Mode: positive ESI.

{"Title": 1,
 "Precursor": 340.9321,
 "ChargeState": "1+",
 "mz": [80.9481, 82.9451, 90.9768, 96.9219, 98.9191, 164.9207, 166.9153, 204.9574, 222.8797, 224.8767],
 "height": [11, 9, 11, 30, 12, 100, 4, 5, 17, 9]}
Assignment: Likely inorganic or metal-containing ion. Eluted at 0.6 min.

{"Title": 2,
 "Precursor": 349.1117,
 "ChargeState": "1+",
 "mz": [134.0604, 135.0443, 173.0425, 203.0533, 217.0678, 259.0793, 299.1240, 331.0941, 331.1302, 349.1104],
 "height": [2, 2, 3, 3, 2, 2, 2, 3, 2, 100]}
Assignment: Likely calcium adduct ion: CaC12H25N2O5S+. Eluted at 0.8 min.

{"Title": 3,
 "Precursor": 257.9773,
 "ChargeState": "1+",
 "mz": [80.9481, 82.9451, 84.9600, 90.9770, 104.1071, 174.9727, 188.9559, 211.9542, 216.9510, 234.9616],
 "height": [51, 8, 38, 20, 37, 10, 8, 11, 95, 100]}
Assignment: Likely inorganic or metal-containing ion. Eluted at 0.6 min.

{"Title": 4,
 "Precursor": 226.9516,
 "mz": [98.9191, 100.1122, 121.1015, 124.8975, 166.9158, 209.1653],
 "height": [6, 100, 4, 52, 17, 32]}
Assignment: Likely salt cluster ion: C3H3O6Na4+. This scan alone may not settle the call. Eluted at 0.6 min.

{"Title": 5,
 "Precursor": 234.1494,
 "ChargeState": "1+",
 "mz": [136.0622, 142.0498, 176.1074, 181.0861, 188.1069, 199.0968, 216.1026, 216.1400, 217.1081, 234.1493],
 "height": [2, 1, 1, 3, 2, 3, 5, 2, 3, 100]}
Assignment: Ion formula probably C14H20NO2+. This scan alone may not settle the call. Eluted at 0.8 min.

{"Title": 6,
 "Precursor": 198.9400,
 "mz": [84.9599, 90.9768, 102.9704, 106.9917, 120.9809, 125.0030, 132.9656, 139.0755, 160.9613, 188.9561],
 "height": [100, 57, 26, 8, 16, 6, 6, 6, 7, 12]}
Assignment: Likely inorganic or metal-containing ion. Eluted at 0.6 min.

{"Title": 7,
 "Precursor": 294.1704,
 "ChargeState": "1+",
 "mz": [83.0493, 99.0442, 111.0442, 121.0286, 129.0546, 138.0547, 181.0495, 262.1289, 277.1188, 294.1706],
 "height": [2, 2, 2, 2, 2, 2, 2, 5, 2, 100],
 "annotation": ["C5H7O+", "C5H7O2+", "C6H7O2+", "C7H5O2+", "C6H9O3+", "C7H8NO2+", "C9H9O4+", "", "", "C16H24NO4+ precursor"]}
Assignment: Ion formula probably C16H24NO4+. Eluted at 0.8 min.

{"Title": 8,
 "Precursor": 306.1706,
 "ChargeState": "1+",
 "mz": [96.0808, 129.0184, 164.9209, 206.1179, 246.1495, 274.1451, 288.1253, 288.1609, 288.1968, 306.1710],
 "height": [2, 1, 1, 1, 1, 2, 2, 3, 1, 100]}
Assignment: The ion is C17H24NO4+. Eluted at 0.7 min.

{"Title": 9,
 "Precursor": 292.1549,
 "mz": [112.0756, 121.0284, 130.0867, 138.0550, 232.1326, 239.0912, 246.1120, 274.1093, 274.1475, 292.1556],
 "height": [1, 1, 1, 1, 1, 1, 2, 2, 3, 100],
 "annotation": ["C6H10NO+", "C7H5O2+", "C6H12NO2+", "C7H8NO2+", "C14H18NO2+ loss of C2H4O2", "", "C14H16NO3+ loss of C2H6O", "", "", "C16H22NO4+ precursor"]}
Assignment: Ion formula probably C16H22NO4+. Eluted at 0.8 min.

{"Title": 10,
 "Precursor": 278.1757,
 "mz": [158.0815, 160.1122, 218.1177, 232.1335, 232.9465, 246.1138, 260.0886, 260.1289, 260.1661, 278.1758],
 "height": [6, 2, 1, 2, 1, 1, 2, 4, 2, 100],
 "annotation": ["C7H12NO3+", "C11H14N+", "C13H16NO2+ loss of C3H8O", "C14H18NO2+ loss of C2H6O", "", "", "", "", "", "C16H24NO3+ precursor"]}
Assignment: Ion formula probably C16H24NO3+. Eluted at 0.7 min.

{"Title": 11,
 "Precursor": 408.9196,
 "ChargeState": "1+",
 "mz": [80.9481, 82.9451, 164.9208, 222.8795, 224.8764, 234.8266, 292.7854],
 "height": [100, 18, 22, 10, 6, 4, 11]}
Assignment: Likely inorganic or metal-containing ion. Eluted at 0.6 min.

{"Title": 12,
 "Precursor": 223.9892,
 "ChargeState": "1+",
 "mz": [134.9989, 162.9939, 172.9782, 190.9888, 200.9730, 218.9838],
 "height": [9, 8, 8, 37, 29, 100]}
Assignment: Likely metal adduct ion. Eluted at 0.6 min.

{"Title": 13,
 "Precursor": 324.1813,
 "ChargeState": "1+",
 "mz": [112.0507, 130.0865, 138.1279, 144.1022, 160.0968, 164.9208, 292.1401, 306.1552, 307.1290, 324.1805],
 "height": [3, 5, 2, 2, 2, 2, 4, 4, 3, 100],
 "annotation": ["", "", "", "", "C7H14NO3+", "", "", "", "", "C17H26NO5+ precursor"]}
Assignment: Ion formula probably C17H26NO5+. This scan alone may not settle the call. Eluted at 0.7 min.

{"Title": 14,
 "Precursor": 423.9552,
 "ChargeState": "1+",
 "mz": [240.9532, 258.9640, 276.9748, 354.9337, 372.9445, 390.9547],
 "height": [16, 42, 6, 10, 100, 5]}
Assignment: Likely inorganic or metal-containing ion. Eluted at 0.6 min.

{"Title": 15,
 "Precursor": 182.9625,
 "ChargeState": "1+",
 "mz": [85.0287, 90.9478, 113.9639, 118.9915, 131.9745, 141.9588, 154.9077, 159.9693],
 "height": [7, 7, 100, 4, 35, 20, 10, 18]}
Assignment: Likely inorganic or metal-containing ion. Eluted at 0.6 min.

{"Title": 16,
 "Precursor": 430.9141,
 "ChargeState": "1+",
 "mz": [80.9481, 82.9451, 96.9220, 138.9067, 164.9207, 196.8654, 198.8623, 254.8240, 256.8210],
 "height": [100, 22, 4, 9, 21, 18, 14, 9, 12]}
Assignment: Likely inorganic or metal-containing ion. Eluted at 0.6 min.

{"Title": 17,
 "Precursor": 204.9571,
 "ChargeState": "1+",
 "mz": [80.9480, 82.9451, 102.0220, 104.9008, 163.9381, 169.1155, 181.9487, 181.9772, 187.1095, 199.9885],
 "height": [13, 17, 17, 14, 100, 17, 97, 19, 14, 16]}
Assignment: Likely inorganic or metal-containing ion. This scan alone may not settle the call. Eluted at 0.6 min.

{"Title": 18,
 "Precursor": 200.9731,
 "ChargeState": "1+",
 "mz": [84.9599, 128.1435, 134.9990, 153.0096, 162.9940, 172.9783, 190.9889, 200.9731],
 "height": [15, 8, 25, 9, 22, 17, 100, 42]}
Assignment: Likely calcium adduct ion: CaC8H3NO3+. Eluted at 0.6 min.

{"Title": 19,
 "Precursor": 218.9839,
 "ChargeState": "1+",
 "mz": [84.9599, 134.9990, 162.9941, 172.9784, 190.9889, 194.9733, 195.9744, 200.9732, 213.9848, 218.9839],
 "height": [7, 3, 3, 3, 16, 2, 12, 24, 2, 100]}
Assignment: Likely inorganic or metal-containing ion. Eluted at 0.6 min.

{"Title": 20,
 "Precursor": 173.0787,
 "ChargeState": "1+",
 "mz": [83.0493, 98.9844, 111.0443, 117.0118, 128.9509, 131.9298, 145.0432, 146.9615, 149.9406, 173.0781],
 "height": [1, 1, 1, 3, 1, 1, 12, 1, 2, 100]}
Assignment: Likely inorganic or metal-containing ion. This scan alone may not settle the call. Eluted at 0.8 min.

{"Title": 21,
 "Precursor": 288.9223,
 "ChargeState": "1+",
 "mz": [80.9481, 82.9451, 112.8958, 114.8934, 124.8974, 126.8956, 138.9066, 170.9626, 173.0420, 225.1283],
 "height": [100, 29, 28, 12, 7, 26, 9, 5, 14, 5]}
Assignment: Likely inorganic or metal-containing ion. Eluted at 0.6 min.

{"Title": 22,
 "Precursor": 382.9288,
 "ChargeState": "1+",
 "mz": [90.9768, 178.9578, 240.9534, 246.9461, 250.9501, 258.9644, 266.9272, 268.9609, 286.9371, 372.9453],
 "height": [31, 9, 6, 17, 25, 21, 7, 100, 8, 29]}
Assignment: Likely inorganic or metal-containing ion. Eluted at 0.6 min.

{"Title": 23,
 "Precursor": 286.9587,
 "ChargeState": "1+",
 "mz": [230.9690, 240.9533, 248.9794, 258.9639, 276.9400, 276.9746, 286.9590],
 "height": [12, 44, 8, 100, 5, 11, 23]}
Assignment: Likely inorganic or metal-containing ion. Eluted at 0.6 min.

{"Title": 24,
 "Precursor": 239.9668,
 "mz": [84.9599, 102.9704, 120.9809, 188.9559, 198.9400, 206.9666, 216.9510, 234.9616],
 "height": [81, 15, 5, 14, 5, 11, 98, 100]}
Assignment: Likely inorganic or metal-containing ion. Eluted at 0.6 min.

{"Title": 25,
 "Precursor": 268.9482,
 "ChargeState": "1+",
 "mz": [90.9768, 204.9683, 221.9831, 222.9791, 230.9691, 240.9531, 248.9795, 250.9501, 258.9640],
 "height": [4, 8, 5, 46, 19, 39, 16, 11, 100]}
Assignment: Likely inorganic or metal-containing ion. Eluted at 0.6 min.

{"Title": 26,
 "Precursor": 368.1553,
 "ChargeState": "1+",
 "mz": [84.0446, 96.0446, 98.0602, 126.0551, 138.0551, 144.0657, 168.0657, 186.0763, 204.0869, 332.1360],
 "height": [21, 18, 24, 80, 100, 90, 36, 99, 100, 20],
 "annotation": ["C4H6NO+", "C5H6NO+", "C5H8NO+", "C6H8NO2+", "C7H8NO2+", "C6H10NO3+", "C8H10NO3+", "C8H12NO4+", "C8H14NO5+", ""]}
Assignment: Tentatively CC(=O)NC1C(OC2OC(C)C(O)C(O)C2O)OC(CO)C(O)C1O or a related isomer (C14H25NO10, [M+H]+). Eluted at 0.8 min.

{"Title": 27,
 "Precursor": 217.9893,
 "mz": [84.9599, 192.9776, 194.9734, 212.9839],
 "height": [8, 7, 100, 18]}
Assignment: Likely inorganic or metal-containing ion. Eluted at 0.6 min.

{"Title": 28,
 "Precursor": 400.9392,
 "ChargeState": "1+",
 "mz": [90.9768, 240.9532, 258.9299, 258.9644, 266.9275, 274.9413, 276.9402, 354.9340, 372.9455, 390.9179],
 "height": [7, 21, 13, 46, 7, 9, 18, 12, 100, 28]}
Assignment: Likely inorganic or metal-containing ion. Eluted at 0.6 min.

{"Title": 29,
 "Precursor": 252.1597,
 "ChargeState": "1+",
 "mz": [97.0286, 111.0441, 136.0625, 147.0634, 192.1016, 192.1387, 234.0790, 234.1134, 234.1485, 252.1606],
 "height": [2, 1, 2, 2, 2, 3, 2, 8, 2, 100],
 "annotation": ["C5H5O2+", "C6H7O2+", "", "", "C11H14NO2+ loss of C3H8O", "C12H18NO+ loss of C2H4O2", "", "", "C14H20NO2+ loss of H2O", "C14H22NO3+ precursor"]}
Assignment: Ion formula probably C14H22NO3+. This scan alone may not settle the call. Eluted at 0.8 min.

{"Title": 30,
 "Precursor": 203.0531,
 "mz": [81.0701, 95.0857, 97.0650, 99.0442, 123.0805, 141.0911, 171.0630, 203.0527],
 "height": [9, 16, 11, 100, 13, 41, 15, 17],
 "annotation": ["", "", "", "C5H7O2+", "", "", "", "C6H12NaO6+ precursor"]}
Assignment: Ion formula probably C6H12NaO6+. Eluted at 0.7 min.

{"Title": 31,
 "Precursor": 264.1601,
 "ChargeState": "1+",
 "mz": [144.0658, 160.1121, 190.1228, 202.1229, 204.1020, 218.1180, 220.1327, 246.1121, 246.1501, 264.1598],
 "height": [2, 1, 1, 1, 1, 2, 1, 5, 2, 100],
 "annotation": ["C6H10NO3+", "C11H14N+", "C12H16NO+ loss of C3H6O2", "C13H16NO+ loss of C2H6O2", "C12H14NO2+ loss of C3H8O", "C13H16NO2+ loss of C2H6O", "C13H18NO2+ loss of C2H4O", "", "C15H20NO2+ loss of H2O", "C15H22NO3+ precursor"]}
Assignment: The ion is C15H22NO3+. Eluted at 0.7 min.

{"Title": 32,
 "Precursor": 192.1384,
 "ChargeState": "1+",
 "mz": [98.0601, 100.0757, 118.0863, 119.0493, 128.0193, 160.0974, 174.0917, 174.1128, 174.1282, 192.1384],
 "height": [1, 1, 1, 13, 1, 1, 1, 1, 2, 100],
 "annotation": ["C5H8NO+ loss of C7H10", "C5H10NO+ loss of C7H8", "", "C8H7O+ loss of C4H11N", "", "", "", "", "C12H16N+ loss of H2O", "C12H18NO+ precursor"]}
Assignment: [M+H]+ of C12H17NO; best candidate, uncertain: DEET, CCN(CC)C(=O)c1cccc(C)c1. Likely class: Benzene and substituted derivatives. Eluted at 0.7 min.
Ranked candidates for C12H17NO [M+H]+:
  DEET, CCN(CC)C(=O)c1cccc(C)c1: 51%
  N,N-diethyl-4-methylbenzamide, CCN(CC)C(=O)c1ccc(C)cc1: 5%
  something else: 44%

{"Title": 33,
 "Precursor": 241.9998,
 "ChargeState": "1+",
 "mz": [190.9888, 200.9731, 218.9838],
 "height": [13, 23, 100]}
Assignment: Likely inorganic or metal-containing ion. Eluted at 0.6 min.

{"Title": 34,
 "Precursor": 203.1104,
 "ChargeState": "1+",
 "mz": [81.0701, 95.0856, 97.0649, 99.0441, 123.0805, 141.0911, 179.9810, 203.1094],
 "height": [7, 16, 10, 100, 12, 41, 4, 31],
 "annotation": ["C6H9+", "C7H11+", "C6H9O+", "C5H7O2+", "C8H11O+ loss of C2H8OS", "C8H13O2+ loss of C2H6S", "", "C10H19O2S+ precursor"]}
Assignment: Ion formula probably C10H19O2S+. Eluted at 0.8 min.

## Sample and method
Source given for the study: environmental samples
Mass spectrometer: Q Exactive
Study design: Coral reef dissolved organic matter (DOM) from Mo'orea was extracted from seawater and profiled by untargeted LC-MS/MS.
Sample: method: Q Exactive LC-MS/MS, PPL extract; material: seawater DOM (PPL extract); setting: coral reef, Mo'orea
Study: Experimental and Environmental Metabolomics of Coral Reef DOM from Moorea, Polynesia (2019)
